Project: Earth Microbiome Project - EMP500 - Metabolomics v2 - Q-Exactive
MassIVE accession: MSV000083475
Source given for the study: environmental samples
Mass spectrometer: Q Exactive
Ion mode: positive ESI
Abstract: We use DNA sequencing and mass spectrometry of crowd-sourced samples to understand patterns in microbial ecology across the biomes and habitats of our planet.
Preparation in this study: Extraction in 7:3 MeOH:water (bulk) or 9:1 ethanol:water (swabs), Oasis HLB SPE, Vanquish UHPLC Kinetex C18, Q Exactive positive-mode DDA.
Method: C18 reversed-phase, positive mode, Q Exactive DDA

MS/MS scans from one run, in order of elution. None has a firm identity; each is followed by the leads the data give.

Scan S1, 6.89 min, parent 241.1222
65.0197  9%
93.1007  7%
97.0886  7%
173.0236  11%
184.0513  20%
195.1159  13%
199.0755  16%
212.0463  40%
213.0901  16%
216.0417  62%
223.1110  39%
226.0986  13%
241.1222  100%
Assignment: Tentative composition C16H17O2+.

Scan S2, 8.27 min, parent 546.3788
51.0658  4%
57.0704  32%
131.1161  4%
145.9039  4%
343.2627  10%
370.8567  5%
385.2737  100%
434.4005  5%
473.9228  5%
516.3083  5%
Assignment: C32H52NO6+; most likely C32H48O6 as [M+NH4]+. No structure assigned. Class: Prenol lipids. Confidence 0.90.
Assigned peaks: 385.2737 C25H37O3+ | 343.2627 C23H35O2+ | 57.0704 C4H9+

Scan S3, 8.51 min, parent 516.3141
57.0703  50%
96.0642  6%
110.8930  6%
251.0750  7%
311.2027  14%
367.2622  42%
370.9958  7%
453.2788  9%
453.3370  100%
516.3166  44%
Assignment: Small ions: 57.0703 C4H9+. Tentative formulas, best first: C30H46NO4S+ (67% of fragment height). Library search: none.

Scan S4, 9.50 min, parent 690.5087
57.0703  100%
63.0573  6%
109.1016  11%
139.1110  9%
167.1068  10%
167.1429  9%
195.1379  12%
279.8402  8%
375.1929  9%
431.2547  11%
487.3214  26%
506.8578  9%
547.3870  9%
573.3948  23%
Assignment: Small ions: 167.1429 C11H19O+, 109.1016 C8H13+, 57.0703 C4H9+. Formula: undetermined. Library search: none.
